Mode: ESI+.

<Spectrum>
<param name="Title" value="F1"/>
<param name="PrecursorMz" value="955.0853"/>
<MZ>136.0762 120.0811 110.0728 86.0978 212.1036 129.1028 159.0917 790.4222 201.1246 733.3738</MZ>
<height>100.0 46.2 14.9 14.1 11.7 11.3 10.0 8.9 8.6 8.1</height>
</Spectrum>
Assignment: Fragments with one fitting formula: 159.0917 C10H11N2+, 120.0811 C8H10N+. Often a marker: 120.0811 (phenylalanine immonium); isomers are possible. RT = 297 s

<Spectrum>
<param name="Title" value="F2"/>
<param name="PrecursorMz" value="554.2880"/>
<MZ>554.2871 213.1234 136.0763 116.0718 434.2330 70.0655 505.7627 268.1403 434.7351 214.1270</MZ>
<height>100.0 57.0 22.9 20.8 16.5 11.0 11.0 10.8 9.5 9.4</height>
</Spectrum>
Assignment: Fragments with one fitting formula: 116.0718 C5H10NO2+, 70.0655 C4H8N+. Often a marker: 70.0655 (proline immonium); isomers are possible. RT = 177 s

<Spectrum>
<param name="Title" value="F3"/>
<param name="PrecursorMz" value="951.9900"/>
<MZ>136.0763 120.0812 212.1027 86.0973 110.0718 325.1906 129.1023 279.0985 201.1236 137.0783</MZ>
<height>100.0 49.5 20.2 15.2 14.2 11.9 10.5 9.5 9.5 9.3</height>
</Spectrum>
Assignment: Fragments with one fitting formula: 120.0812 C8H10N+, 86.0973 C5H12N+. Often a marker: 120.0812 (phenylalanine immonium), 86.0973 (leucine or isoleucine immonium); isomers are possible. RT = 290 s

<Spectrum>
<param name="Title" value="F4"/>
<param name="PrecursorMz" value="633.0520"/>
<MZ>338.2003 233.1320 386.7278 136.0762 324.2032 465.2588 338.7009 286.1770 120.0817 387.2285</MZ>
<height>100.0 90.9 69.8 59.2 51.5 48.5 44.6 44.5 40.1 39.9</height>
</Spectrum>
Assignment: Fragments with one fitting formula: 120.0817 C8H10N+. Often a marker: 120.0817 (phenylalanine immonium); isomers are possible. RT = 239 s

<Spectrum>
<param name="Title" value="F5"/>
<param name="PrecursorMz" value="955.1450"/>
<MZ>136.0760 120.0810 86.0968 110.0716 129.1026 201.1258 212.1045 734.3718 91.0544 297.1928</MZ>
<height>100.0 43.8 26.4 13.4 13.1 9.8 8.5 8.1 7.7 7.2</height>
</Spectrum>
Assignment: Fragments with one fitting formula: 120.0810 C8H10N+, 91.0544 C7H7+, 86.0968 C5H12N+. Often a marker: 120.0810 (phenylalanine immonium), 86.0968 (leucine or isoleucine immonium); isomers are possible. RT = 295 s

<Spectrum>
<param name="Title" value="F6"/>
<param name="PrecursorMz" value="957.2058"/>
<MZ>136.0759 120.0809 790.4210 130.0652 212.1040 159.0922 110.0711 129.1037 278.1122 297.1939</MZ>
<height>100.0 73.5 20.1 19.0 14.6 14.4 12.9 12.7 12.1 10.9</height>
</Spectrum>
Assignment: Fragments with one fitting formula: 159.0922 C10H11N2+, 130.0652 C9H8N+, 129.1037 C6H13N2O+, 120.0809 C8H10N+, 110.0711 C5H8N3+. Often a marker: 130.0652 (indole methylene), 120.0809 (phenylalanine immonium); isomers are possible. RT = 312 s

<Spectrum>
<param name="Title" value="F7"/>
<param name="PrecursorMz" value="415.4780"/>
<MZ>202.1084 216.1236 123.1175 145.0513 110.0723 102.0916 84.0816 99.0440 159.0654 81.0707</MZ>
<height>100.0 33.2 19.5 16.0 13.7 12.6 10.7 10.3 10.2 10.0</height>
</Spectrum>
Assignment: Fragments with one fitting formula: 123.1175 C9H15+, 84.0816 C5H10N+, 81.0707 C6H9+. RT = 193 s

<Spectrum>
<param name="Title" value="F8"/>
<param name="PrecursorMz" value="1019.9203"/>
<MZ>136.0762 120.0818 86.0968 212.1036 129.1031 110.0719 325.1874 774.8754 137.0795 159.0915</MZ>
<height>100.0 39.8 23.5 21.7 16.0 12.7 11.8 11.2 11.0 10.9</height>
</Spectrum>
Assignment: Fragments with one fitting formula: 159.0915 C10H11N2+, 129.1031 C6H13N2O+, 120.0818 C8H10N+, 86.0968 C5H12N+. Often a marker: 120.0818 (phenylalanine immonium), 86.0968 (leucine or isoleucine immonium); isomers are possible. RT = 289 s

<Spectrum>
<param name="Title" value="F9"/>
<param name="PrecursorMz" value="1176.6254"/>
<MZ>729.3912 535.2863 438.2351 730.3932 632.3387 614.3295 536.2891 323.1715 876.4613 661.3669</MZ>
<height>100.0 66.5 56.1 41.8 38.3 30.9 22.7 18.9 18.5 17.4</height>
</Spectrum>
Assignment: No confident match or formula. RT = 273 s

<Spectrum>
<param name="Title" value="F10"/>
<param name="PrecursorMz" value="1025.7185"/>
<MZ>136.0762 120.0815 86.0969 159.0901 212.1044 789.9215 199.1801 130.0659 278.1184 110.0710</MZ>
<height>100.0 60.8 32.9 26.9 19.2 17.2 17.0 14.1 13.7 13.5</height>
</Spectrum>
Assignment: Fragments with one fitting formula: 130.0659 C9H8N+, 120.0815 C8H10N+, 110.0710 C5H8N3+, 86.0969 C5H12N+. Often a marker: 120.0815 (phenylalanine immonium), 86.0969 (leucine or isoleucine immonium); isomers are possible. RT = 307 s

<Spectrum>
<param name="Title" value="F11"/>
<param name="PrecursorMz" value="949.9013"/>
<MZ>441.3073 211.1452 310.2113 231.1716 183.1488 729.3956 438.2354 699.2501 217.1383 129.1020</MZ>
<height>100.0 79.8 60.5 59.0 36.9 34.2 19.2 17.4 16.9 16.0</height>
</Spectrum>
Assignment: Unknown. RT = 257 s

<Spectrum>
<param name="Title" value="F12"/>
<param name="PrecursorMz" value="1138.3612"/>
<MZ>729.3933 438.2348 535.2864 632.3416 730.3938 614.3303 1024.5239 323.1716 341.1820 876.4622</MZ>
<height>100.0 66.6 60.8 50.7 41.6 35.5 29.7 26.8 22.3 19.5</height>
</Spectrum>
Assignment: No annotation. RT = 270 s

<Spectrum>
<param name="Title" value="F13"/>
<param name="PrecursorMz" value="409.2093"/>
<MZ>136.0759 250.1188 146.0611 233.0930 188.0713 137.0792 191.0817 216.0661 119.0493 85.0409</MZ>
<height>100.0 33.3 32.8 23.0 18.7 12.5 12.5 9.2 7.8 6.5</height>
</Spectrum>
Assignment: Tentatively Asn-Tyr-Ile, CCC(C)C(NC(=O)C(Cc1ccc(O)cc1)NC(=O)C(N)CC(N)=O)C(=O)O or a related isomer (C19H28N4O6, [M+H]+). (p = 0.52). RT = 181 s.
Peak assignments: 85.0409 C3H5N2O+; 119.0493 C8H7O+; 136.0759 C8H10NO+; 146.0611 C9H8NO+; 188.0713 C11H10NO2+; 191.0817 C10H11N2O2+; 216.0661 C12H10NO3+ (loss of C7H19N3O3); 233.0930 C12H13N2O3+ (loss of C7H16N2O3); 250.1188 C12H16N3O3+ (loss of C7H13NO3)
Possible structures for C19H28N4O6 [M+H]+ (probability): Asn-Tyr-Leu, CC(C)CC(NC(=O)C(Cc1ccc(O)cc1)NC(=O)C(N)CC(N)=O)C(=O)O (0.07); Asn-Tyr-Ile, CCC(C)C(NC(=O)C(Cc1ccc(O)cc1)NC(=O)C(N)CC(N)=O)C(=O)O (0.04); something else (0.89)

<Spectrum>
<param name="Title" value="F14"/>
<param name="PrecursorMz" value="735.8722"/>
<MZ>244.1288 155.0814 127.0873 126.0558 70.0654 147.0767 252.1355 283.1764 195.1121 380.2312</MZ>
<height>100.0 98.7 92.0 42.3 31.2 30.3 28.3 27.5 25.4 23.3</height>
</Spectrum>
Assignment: Fragments with one fitting formula: 147.0767 C5H11N2O3+, 127.0873 C6H11N2O+, 126.0558 C6H8NO2+, 70.0654 C4H8N+. Often a marker: 70.0654 (proline immonium); isomers are possible. RT = 176 s

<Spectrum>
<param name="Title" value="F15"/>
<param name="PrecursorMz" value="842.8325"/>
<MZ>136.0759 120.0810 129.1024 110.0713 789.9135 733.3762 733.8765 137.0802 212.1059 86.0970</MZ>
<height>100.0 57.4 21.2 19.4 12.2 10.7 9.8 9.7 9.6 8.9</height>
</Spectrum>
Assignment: Fragments with one fitting formula: 120.0810 C8H10N+, 110.0713 C5H8N3+, 86.0970 C5H12N+. Often a marker: 120.0810 (phenylalanine immonium), 110.0713 (histidine immonium); isomers are possible. RT = 299 s

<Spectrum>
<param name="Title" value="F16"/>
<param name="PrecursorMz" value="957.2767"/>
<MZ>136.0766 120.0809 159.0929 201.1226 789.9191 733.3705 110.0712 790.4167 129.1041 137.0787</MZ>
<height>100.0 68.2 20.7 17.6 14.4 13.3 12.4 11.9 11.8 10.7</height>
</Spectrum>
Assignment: Fragments with one fitting formula: 136.0766 C8H10NO+, 120.0809 C8H10N+, 110.0712 C5H8N3+. Often a marker: 136.0766 (tyrosine immonium), 120.0809 (phenylalanine immonium); isomers are possible. RT = 308 s

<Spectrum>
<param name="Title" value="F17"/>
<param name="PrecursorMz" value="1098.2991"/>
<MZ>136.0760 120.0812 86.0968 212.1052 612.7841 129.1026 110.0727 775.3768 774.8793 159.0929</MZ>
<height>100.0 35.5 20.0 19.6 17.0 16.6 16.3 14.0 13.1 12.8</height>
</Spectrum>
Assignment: Fragments with one fitting formula: 120.0812 C8H10N+, 86.0968 C5H12N+. Often a marker: 120.0812 (phenylalanine immonium), 86.0968 (leucine or isoleucine immonium); isomers are possible. RT = 288 s

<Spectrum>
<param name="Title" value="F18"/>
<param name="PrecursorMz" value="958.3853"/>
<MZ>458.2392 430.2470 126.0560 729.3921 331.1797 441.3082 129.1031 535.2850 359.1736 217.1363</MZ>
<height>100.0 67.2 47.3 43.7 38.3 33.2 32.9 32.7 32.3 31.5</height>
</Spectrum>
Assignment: Fragments with one fitting formula: 129.1031 C6H13N2O+, 126.0560 C6H8NO2+. RT = 258 s

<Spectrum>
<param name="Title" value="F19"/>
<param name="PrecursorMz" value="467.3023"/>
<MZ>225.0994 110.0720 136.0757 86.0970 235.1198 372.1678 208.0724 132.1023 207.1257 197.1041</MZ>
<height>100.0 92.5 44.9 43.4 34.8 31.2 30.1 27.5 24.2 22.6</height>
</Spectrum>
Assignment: Fragments with one fitting formula: 86.0970 C5H12N+. Often a marker: 86.0970 (leucine or isoleucine immonium); isomers are possible. Tentative formulas, best first: C27H39N4O3+ (91% of fragment height). RT = 243 s

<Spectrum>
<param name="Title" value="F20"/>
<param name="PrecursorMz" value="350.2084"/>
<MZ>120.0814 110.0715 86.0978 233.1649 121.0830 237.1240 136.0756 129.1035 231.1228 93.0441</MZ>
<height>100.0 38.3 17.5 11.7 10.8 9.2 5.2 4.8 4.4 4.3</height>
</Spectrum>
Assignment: C18H28N3O4+; most likely C18H27N3O4 as [M+H]+. No structure assigned. This scan alone may not settle the call. (p = 0.93). RT = 189 s.
Peak assignments: 93.0441 C5H5N2+; 110.0715 C5H8N3+; 120.0814 C8H10N+; 129.1035 C6H13N2O+; 136.0756 C8H10NO+; 233.1649 C14H21N2O+ (loss of C4H7NO3); 237.1240 C12H17N2O3+ (loss of C6H11NO)
Possible structures for C18H27N3O4 [M+H]+ (probability): Phe-Leu-Ala, CC(C)CC(NC(=O)C(N)Cc1ccccc1)C(=O)NC(C)C(=O)O (0.12); Phe-Ala-Ile, CCC(C)C(NC(=O)C(C)NC(=O)C(N)Cc1ccccc1)C(=O)O (0.07); Phe-Ile-Ala, CCC(C)C(NC(=O)C(N)Cc1ccccc1)C(=O)NC(C)C(=O)O (0.06); something else (0.75)

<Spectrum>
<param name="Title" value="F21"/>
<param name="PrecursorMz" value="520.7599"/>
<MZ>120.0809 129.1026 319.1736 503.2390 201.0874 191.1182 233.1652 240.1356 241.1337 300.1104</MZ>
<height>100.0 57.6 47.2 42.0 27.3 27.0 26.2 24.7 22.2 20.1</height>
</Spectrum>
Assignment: Fragments with one fitting formula: 120.0809 C8H10N+. Often a marker: 120.0809 (phenylalanine immonium); isomers are possible. RT = 182 s

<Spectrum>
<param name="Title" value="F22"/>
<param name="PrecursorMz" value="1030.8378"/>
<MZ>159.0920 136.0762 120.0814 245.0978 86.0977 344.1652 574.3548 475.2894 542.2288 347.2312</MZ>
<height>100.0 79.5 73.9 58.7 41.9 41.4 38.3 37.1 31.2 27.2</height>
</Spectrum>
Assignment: Fragments with one fitting formula: 159.0920 C10H11N2+, 120.0814 C8H10N+, 86.0977 C5H12N+. Often a marker: 159.0920 (tryptophan immonium), 120.0814 (phenylalanine immonium), 86.0977 (leucine or isoleucine immonium); isomers are possible. RT = 309 s

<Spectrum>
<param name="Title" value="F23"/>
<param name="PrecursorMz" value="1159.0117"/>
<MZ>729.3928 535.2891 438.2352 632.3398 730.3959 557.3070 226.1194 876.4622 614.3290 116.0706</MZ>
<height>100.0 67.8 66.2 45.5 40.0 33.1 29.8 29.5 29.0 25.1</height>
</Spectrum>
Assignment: Fragments with one fitting formula: 116.0706 C5H10NO2+. RT = 274 s

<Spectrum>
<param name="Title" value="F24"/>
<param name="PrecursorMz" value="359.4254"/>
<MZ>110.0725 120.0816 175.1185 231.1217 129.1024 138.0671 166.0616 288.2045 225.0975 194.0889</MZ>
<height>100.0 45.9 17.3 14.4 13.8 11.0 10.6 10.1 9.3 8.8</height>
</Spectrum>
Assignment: Fragments with one fitting formula: 120.0816 C8H10N+. Often a marker: 120.0816 (phenylalanine immonium); isomers are possible. RT = 178 s

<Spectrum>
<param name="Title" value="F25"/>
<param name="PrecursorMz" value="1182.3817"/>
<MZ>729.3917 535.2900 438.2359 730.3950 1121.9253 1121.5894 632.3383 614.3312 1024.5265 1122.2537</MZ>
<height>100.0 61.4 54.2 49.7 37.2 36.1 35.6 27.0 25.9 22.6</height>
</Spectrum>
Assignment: Unassigned. RT = 275 s

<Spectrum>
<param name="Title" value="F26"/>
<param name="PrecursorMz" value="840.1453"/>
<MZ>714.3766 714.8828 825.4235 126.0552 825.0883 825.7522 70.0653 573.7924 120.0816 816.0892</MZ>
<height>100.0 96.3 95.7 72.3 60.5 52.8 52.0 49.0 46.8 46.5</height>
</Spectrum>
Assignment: Fragments with one fitting formula: 120.0816 C8H10N+, 70.0653 C4H8N+. Often a marker: 120.0816 (phenylalanine immonium), 70.0653 (proline immonium); isomers are possible. RT = 271 s

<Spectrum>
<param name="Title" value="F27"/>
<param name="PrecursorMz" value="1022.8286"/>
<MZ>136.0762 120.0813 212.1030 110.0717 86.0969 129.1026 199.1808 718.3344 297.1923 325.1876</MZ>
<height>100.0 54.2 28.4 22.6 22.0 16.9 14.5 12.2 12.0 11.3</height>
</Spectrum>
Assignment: Fragments with one fitting formula: 120.0813 C8H10N+, 86.0969 C5H12N+. Often a marker: 120.0813 (phenylalanine immonium), 86.0969 (leucine or isoleucine immonium); isomers are possible. RT = 290 s

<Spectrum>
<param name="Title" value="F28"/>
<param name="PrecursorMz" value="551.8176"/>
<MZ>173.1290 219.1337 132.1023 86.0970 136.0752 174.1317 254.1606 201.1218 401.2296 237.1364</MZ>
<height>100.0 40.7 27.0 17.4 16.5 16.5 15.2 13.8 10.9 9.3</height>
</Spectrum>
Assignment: Fragments with one fitting formula: 86.0970 C5H12N+. Often a marker: 86.0970 (leucine or isoleucine immonium); isomers are possible. RT = 241 s

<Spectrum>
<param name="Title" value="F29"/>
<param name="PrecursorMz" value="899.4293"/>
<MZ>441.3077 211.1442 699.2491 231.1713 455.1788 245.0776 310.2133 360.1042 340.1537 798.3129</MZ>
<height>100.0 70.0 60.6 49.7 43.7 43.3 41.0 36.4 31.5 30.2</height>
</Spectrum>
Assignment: No annotation. RT = 264 s

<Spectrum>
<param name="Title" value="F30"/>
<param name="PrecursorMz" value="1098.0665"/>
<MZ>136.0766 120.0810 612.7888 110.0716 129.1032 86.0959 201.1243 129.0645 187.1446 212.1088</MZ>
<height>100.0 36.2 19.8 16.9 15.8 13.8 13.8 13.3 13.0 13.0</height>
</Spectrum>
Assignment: Fragments with one fitting formula: 136.0766 C8H10NO+, 129.1032 C6H13N2O+, 120.0810 C8H10N+, 86.0959 C5H12N+. Often a marker: 136.0766 (tyrosine immonium), 120.0810 (phenylalanine immonium); isomers are possible. RT = 294 s

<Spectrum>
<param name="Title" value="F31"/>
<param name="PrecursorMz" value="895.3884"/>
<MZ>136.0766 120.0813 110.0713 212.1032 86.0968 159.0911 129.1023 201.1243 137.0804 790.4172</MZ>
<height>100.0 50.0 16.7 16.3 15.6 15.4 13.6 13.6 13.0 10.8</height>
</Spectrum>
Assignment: Fragments with one fitting formula: 136.0766 C8H10NO+, 120.0813 C8H10N+, 110.0713 C5H8N3+, 86.0968 C5H12N+. Often a marker: 136.0766 (tyrosine immonium), 120.0813 (phenylalanine immonium), 110.0713 (histidine immonium); isomers are possible. RT = 291 s

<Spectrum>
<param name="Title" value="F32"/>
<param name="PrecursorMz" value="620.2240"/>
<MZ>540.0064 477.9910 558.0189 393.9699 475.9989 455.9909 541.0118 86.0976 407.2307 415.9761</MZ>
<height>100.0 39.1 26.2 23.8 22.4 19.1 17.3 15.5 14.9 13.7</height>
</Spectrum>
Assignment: Fragments with one fitting formula: 86.0976 C5H12N+. Often a marker: 86.0976 (leucine or isoleucine immonium); isomers are possible. RT = 181 s

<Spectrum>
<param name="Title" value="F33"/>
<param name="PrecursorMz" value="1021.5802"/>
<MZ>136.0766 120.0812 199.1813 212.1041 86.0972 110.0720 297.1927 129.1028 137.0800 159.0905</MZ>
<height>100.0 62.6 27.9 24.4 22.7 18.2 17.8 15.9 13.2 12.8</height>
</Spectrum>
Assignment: Fragments with one fitting formula: 136.0766 C8H10NO+, 120.0812 C8H10N+, 86.0972 C5H12N+. Often a marker: 136.0766 (tyrosine immonium), 120.0812 (phenylalanine immonium), 86.0972 (leucine or isoleucine immonium); isomers are possible. RT = 296 s

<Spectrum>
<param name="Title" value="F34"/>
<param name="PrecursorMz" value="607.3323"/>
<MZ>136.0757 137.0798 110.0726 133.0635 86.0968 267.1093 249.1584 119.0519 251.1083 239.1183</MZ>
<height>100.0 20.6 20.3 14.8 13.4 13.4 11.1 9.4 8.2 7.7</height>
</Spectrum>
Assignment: Fragments with one fitting formula: 86.0968 C5H12N+. RT = 255 s

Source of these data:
Sample origin: Homo sapiens
Mass spectrometer: maXis
Extract: methanol
Material: saliva
Time: time point 2
Treatment: after tooth brushing
Study: SEED - Saliva Metabolomics
MassIVE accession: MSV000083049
